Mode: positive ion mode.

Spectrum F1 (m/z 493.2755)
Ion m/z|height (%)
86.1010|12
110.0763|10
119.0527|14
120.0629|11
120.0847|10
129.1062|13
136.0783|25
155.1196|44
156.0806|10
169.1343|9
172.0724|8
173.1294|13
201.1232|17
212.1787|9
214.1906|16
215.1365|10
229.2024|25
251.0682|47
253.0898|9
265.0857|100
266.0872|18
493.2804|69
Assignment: Small ions: 169.1343 C9H17N2O+, 156.0806 C11H10N+. tR 213 s.

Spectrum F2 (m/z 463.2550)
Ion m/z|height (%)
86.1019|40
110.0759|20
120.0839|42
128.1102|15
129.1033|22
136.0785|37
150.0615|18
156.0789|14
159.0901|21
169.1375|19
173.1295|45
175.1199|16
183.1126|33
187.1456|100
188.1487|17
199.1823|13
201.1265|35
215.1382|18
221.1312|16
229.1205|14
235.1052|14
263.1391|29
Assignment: Tentative composition C23H35N4O6+. This scan alone may not settle the call. tR 209 s.

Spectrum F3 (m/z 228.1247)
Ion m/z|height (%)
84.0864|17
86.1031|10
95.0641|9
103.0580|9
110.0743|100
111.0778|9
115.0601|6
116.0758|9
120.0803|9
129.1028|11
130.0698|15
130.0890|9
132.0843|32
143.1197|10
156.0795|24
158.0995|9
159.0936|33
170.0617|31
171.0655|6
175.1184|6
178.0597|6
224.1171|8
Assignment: Small ions: 120.0803 C8H10N+. tR 204 s.

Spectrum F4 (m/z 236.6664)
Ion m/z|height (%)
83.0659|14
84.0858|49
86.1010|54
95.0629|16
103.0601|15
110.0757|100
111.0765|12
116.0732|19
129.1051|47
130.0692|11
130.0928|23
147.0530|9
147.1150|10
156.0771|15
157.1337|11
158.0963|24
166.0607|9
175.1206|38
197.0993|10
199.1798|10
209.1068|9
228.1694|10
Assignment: Unknown. tR 204 s.

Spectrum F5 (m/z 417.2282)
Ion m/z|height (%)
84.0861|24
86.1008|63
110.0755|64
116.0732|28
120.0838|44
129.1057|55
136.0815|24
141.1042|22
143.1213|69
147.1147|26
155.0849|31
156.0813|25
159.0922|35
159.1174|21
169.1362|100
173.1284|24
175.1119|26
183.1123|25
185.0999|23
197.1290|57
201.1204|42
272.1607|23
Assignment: Small ions: 159.1174 C12H15+, 159.0922 C10H11N2+, 156.0813 C11H10N+. Commonly read as 159.0922 (tryptophan immonium), though other structures fit. tR 198 s.

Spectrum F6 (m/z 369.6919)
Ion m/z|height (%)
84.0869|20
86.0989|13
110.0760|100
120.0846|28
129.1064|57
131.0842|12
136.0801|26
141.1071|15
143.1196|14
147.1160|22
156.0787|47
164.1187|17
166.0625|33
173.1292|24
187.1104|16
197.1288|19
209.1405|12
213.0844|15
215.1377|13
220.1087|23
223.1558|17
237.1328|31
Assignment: No confident match or formula. tR 203 s.

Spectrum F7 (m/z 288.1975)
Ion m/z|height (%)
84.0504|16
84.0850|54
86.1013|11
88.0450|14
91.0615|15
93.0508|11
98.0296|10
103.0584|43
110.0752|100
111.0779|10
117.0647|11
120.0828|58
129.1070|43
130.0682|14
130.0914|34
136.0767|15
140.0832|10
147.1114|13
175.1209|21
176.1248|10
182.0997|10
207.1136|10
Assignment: No annotation. tR 203 s.

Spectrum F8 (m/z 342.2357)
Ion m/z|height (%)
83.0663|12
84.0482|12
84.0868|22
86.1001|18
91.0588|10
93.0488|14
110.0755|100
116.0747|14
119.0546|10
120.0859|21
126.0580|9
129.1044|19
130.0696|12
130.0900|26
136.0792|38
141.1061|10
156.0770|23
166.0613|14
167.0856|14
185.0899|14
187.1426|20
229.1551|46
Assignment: Composition C17H32N3O4+; not identified further. This scan alone may not settle the call. Much of the strong signal is not assigned to this ion. tR 205 s.

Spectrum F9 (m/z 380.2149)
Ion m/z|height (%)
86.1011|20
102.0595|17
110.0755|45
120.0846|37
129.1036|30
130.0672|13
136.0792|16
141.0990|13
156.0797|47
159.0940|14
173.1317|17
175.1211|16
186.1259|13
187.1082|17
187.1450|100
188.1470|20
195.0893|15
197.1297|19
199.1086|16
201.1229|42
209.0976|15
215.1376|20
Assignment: Composition C19H30N3O5+; not identified further. This scan alone may not settle the call. tR 211 s.

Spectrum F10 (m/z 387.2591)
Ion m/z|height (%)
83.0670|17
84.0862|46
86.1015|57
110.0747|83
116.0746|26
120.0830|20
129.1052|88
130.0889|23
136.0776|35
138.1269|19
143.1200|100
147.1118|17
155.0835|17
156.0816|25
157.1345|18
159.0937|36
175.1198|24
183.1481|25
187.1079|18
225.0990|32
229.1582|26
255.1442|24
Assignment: Small ions: 157.1345 C8H17N2O+, 156.0816 C11H10N+. tR 208 s.

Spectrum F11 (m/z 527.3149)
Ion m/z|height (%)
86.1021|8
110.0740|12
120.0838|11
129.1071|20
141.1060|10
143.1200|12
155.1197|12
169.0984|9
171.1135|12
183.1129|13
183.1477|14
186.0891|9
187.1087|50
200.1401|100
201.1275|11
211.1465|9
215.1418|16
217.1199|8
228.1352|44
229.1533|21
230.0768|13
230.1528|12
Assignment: Tentative composition C24H43N6O7+. tR 207 s.
Annotated peaks: 169.0984 C8H13N2O2+ | 171.1135 C8H15N2O2+ | 183.1129 C9H15N2O2+ | 187.1087 C8H15N2O3+ | 200.1401 C9H18N3O2+ | 201.1275 C14H17O+ | 215.1418 C13H17N3+• | 217.1199 C10H13N6+ | 228.1352 C10H18N3O3+ | 230.0768 C8H12N3O5+ | 230.1528 C13H18N4+•

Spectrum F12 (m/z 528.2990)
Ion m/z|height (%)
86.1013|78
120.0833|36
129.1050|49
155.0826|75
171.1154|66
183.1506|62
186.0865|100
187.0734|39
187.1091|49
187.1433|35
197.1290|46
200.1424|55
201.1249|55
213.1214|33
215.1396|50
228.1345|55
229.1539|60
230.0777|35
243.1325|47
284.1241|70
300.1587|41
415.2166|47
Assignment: Tentative composition C24H42N5O8+. This ion alone may not settle the call. tR 215 s.
Annotated peaks: 155.0826 C7H11N2O2+ | 187.0734 C10H9N3O+• | 197.1290 C10H17N2O2+ | 213.1214 C8H15N5O2+• | 215.1396 C10H19N2O3+ | 228.1345 C10H18N3O3+ | 230.0777 C8H12N3O5+ | 243.1325 C9H17N5O3+• | 284.1241 C12H18N3O5+ | 300.1587 C15H24O6+•

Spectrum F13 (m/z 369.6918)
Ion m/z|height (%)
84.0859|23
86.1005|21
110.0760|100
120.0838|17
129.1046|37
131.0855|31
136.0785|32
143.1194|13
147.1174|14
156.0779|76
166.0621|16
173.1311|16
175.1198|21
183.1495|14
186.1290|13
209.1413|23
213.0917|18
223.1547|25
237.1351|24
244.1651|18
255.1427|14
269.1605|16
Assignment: Small ions: 147.1174 C11H15+, 131.0855 C10H11+. tR 204 s.

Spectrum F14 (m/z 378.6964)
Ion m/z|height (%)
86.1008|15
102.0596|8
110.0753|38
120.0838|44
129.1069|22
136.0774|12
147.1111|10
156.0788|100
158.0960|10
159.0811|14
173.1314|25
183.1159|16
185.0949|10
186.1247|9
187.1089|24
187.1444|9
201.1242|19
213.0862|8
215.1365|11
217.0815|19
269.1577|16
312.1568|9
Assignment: Small ions: 158.0960 C11H12N+. tR 203 s.

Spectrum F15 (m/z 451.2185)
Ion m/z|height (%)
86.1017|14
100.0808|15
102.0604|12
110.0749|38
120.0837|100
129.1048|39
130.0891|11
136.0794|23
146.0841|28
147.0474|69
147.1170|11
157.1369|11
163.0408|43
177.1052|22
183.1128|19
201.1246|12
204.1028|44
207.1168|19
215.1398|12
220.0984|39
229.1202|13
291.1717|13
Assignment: Tentative composition C21H31N4O7+. This scan alone may not settle the call. Much of the strong signal is not assigned to this ion. tR 217 s.

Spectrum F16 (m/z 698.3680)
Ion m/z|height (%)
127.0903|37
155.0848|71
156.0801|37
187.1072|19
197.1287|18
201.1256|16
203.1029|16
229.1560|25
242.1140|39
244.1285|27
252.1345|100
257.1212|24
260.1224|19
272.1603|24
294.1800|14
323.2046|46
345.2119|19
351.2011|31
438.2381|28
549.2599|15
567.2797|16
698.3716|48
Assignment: Tentative composition C31H52N7O11+. tR 208 s.
Annotated peaks: 155.0848 C12H11+ | 156.0801 C11H10N+ | 187.1072 C8H15N2O3+ | 197.1287 C10H17N2O2+ | 201.1256 C12H15N3+• | 203.1029 C8H15N2O4+ | 229.1560 C11H21N2O3+ | 242.1140 C10H16N3O4+ | 252.1345 C12H18N3O3+ | 260.1224 C8H16N6O4+• | 272.1603 C12H22N3O4+ | 323.2046 C11H27N6O5+ | 345.2119 C13H27N7O4+• | 351.2011 C16H31O8+ | 438.2381 C22H34N2O7+• | 698.3716 C31H52N7O11+ precursor

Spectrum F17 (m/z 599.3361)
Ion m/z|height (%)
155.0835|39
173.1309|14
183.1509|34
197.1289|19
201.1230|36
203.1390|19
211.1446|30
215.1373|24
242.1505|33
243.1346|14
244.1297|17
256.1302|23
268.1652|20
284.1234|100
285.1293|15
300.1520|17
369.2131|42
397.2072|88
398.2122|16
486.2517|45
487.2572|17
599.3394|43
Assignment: Ion C27H47N6O9+, likely [M+H]+ of C27H46N6O9; structure open. tR 206 s.
Annotated peaks: 197.1289 C10H17N2O2+ | 201.1230 C9H17N2O3+ | 203.1390 C9H19N2O3+ | 211.1446 C11H19N2O2+ | 242.1505 C11H20N3O3+ | 244.1297 C10H18N3O4+ | 256.1302 C11H18N3O4+ | 268.1652 C13H22N3O3+ | 300.1520 C8H22N5O7+ | 397.2072 C18H29N4O6+ | 599.3394 C27H47N6O9+ precursor

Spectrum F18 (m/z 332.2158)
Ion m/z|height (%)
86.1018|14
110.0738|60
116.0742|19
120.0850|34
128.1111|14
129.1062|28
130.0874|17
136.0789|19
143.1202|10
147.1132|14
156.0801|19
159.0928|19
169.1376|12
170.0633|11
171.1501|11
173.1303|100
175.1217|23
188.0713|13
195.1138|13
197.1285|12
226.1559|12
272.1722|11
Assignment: Tentative composition C15H30N3O5+. This spectrum alone may not be enough to confirm it. Much of the strong signal is not assigned to this ion. tR 200 s.

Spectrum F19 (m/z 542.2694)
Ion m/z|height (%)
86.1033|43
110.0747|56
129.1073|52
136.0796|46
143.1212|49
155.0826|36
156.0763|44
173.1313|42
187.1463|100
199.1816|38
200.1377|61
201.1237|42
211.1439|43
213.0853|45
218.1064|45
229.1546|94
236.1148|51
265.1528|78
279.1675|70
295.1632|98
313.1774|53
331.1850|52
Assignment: Tentative composition C25H40N3O10+. This scan alone may not settle the call. tR 210 s.
Annotated peaks: 155.0826 C7H11N2O2+ | 156.0763 C6H10N3O2+ | 199.1816 C11H23N2O+ | 201.1237 C9H17N2O3+ | 211.1439 C11H19N2O2+ | 218.1064 C12H14N2O2+• | 229.1546 C11H21N2O3+ | 236.1148 C12H16N2O3+• | 313.1774 C15H25N2O5+

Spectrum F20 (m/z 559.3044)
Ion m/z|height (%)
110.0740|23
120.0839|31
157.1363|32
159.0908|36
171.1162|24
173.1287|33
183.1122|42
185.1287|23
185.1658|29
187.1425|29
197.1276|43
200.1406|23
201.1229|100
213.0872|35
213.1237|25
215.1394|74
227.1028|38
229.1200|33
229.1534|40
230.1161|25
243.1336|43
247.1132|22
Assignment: Ion C24H43N6O9+, likely [M+H]+ of C24H42N6O9; structure open. This scan alone may not settle the call. tR 212 s.
Annotated peaks: 171.1162 C13H15+ | 173.1287 C8H17N2O2+ | 185.1287 C9H17N2O2+ | 185.1658 C10H21N2O+ | 197.1276 C8H15N5O+• | 201.1229 C9H17N2O3+ | 213.0872 C9H13N2O4+ | 213.1237 C10H17N2O3+ | 215.1394 C10H19N2O3+ | 227.1028 C10H15N2O4+ | 229.1200 C11H13N6+ | 243.1336 C11H19N2O4+ | 247.1132 C18H15O+
Chance of each structure for C24H42N6O9 [M+H]+: CC(C)CC(NC(=O)C(N)CC(N)=O)C(=O)NC(CC(=O)O)C(=O)NC(C(=O)NC(C(=O)O)C(C)C)C(C)C (in silico) (0.10) | not listed (0.90)

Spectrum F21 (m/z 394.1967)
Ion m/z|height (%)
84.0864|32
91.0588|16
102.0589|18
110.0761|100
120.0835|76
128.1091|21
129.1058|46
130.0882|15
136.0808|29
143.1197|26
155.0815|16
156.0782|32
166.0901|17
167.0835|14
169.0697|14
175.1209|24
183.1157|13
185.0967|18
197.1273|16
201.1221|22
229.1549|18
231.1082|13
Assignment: Tentative composition C19H28N3O6+. This scan alone may not settle the call. Much of the strong signal is not assigned to this ion. tR 198 s.

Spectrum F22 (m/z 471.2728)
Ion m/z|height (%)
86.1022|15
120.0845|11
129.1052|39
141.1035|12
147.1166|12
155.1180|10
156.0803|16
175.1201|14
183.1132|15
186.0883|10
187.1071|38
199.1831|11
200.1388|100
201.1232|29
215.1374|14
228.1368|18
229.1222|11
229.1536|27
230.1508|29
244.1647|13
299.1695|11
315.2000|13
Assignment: Small ions: 156.0803 C11H10N+, 155.1180 C8H15N2O+, 147.1166 C11H15+. tR 202 s.

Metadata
Source: Mus musculus
Acquired on: maXis 4G
Extract: methanol-water (7:3)
Treatment: taurocholic acid gavage
Material: jejunum
Dataset: Bile acids gavage experiment
MassIVE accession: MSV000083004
